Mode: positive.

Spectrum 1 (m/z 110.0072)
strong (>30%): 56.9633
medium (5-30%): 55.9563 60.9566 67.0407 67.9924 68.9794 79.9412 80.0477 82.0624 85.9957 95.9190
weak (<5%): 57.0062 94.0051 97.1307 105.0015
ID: Reads as inorganic or metal-containing ion. Elutes at 1.4 min.

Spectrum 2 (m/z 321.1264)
strong (>30%): 57.0321 [C3H5O+] 58.0638 [C3H8N+] 70.0642 [C4H8N+] 74.0594 [C3H8NO+] 85.0273 [C4H5O2+] 86.0590 [C4H8NO+] 88.0388 [C3H6NO2+] 102.0531 [C4H8NO2+ from *N1CCC1C(=O)O] 103.0378 [C4H7O3+ from *CCC(O)C(=O)O] 155.0817 186.0753 [C8H12NO4+]
medium (5-30%): 55.0166 [C3H3O+] 68.0467 74.0991 75.0067 [C2H3O3+] 75.0643 100.0381 [C4H6NO2+ from *N1CCC1C(=O)O] 100.0722 110.0566 112.0723 112.9190 128.0673 130.0503 142.0811 178.8926 194.8855 200.8928 206.9263 207.8777 214.0224 216.8604 236.8496 240.8425 252.8498 288.8112 294.1566
ID: Likely Mugineic acid, O=C(O)C(O)CCNC(C(=O)O)C(O)CN1CCC1C(=O)O (C12H20N2O8, [M+H]+). Elutes at 1.5 min.
Candidates for C12H20N2O8 [M+H]+, with the chance of each: 0.71 Mugineic acid, O=C(O)C(O)CCNC(C(=O)O)C(O)CN1CCC1C(=O)O; 0.29 not listed

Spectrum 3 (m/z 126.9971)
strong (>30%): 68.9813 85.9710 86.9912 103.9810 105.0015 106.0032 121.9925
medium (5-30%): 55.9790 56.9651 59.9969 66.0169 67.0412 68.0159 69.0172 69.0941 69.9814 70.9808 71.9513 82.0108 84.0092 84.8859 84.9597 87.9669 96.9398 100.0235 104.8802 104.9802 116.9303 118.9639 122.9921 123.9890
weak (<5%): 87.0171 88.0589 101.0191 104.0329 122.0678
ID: Reads as inorganic or metal-containing ion. Elutes at 1.6 min.

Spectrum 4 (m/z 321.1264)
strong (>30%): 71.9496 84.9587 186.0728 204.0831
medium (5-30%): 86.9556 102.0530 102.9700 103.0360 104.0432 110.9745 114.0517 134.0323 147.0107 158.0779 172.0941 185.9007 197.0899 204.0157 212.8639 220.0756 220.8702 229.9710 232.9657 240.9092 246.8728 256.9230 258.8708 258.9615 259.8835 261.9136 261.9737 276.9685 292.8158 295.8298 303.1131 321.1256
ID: Tentative composition C12H21N2O8+. Much of the strong signal is not assigned to this ion. Elutes at 1.6 min.

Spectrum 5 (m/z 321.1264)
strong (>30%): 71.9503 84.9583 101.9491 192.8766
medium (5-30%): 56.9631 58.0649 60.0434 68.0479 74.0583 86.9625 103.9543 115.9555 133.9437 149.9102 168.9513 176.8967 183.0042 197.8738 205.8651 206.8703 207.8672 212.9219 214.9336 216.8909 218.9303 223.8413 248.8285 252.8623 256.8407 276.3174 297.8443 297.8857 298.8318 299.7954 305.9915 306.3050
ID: Ion formula C12H21N2O8+; adduct and structure open. This scan alone may not settle the call. Much of the strong signal is not assigned to this ion. Elutes at 1.6 min.

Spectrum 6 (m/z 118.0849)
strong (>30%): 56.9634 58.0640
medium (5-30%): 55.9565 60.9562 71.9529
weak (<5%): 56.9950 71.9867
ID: Tentative composition C5H12NO2+. Much of the strong signal is not assigned to this ion. Elutes at 1.6 min.

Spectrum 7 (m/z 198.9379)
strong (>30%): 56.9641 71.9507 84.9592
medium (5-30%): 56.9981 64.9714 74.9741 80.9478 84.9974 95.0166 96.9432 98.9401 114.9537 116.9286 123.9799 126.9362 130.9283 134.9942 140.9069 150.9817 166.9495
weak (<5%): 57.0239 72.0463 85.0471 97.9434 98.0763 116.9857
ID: Reads as inorganic or metal-containing ion. Elutes at 1.7 min.

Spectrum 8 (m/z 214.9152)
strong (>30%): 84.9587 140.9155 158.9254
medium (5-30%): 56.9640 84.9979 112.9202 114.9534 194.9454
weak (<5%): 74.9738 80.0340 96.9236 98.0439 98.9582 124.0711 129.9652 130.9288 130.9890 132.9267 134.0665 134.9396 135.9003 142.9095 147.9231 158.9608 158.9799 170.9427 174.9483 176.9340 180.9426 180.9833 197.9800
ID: Reads as inorganic or metal-containing ion. Elutes at 1.7 min.

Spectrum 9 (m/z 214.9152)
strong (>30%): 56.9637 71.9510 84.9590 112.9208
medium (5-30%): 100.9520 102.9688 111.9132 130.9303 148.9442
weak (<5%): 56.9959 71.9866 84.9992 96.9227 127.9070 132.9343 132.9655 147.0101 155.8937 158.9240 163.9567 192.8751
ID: Reads as inorganic or metal-containing ion. Elutes at 1.7 min.

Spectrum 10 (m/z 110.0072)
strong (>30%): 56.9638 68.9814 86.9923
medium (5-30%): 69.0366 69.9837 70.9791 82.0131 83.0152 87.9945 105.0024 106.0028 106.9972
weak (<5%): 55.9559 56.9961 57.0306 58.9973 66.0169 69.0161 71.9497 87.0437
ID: Likely magnesium adduct ion: MgC3H4NO2+. This scan alone may not settle the call. Elutes at 1.7 min.

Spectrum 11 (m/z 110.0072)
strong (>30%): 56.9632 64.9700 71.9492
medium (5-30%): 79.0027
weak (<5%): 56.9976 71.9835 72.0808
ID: Reads as inorganic or metal-containing ion. Elutes at 1.7 min.

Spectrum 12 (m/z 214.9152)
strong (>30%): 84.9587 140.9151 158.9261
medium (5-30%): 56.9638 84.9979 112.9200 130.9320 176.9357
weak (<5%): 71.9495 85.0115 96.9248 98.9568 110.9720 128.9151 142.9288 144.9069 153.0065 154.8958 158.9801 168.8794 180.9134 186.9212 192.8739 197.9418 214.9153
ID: Reads as inorganic or metal-containing ion. Elutes at 1.7 min.

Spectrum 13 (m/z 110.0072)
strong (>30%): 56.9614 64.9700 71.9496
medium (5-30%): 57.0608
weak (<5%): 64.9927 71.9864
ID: Reads as inorganic or metal-containing ion. Elutes at 1.7 min.

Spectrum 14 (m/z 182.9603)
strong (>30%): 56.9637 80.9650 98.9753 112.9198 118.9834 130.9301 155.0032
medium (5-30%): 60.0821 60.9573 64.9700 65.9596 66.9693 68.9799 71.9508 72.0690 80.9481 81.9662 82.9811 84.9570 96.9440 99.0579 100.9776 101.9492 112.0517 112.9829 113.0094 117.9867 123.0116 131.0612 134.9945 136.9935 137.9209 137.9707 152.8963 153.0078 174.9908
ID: Reads as inorganic or metal-containing ion. This scan alone may not settle the call. Elutes at 1.8 min.

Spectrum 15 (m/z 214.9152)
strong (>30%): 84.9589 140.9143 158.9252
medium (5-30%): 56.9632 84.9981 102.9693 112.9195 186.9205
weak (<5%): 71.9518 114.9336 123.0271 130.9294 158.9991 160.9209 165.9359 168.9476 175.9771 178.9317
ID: Reads as inorganic or metal-containing ion. Elutes at 1.8 min.

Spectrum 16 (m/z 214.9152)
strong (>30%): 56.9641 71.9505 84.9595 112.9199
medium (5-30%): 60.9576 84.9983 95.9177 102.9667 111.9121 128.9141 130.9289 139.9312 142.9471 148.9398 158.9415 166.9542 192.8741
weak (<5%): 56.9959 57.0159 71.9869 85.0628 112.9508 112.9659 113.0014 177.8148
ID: Reads as inorganic or metal-containing ion. Elutes at 1.8 min.

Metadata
Organism or sample type: Brachypodium distachyon
MS platform: 6520 Quadrupole Time-of-Flight LC/MS
Sample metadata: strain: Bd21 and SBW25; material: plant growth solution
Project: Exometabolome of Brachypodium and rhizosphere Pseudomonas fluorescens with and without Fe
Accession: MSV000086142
